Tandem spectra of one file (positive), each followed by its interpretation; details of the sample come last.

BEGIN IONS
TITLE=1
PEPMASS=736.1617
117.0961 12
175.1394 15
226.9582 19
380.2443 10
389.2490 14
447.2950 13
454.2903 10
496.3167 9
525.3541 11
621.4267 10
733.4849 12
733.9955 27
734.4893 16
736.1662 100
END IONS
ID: No confident formula. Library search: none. RT = 10.3 min

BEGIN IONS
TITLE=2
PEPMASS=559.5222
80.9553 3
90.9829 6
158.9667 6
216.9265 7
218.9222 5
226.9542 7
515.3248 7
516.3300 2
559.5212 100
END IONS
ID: Reads as inorganic or metal-containing ion. RT = 11.4 min

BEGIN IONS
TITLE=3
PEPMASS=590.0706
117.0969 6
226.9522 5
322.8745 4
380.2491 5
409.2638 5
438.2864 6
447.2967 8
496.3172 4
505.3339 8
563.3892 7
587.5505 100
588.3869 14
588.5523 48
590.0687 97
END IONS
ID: Reads as inorganic or metal-containing ion. This scan alone may not settle the call. RT = 10.1 min

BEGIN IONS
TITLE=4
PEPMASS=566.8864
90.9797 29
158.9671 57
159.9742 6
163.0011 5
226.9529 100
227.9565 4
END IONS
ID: Reads as inorganic or metal-containing ion. RT = 12.0 min

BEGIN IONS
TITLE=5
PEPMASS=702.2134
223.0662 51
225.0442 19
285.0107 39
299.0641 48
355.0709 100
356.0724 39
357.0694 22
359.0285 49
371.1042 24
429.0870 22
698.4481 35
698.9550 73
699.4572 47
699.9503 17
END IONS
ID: Reads as siloxane background ion. This scan alone may not settle the call. RT = 9.5 min

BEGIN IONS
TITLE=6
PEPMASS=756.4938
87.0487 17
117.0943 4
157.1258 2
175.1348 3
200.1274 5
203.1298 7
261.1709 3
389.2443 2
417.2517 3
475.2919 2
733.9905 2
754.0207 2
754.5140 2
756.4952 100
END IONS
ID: Tentative composition C40H70NO12+. This scan alone may not settle the call. RT = 9.7 min

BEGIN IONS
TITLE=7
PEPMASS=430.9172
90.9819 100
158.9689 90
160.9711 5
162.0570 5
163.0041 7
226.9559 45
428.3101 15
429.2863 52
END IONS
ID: Probably not a sample metabolite as such: salt cluster ion, C6H6O12Na7+. RT = 11.4 min

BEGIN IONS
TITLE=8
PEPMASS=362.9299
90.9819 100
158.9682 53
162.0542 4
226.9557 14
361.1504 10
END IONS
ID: Reads as inorganic or metal-containing ion. RT = 11.4 min

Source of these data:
Organism: Mus musculus
Instrument: impact
Preparation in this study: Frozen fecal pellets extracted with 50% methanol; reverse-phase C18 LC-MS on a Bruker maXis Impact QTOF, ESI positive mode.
Treatment: Trypanosoma cruzi infection (CL+Luc)
Latitude and longitude as deposited: 32.84 N, 117.26 W
Extract: 50% methanol
Health: Chagas disease (infected)
Infection phase: post
Material: feces
Time: day 14 post-infection
Method: LC-MS C18 positive ESI, maXis Impact
MassIVE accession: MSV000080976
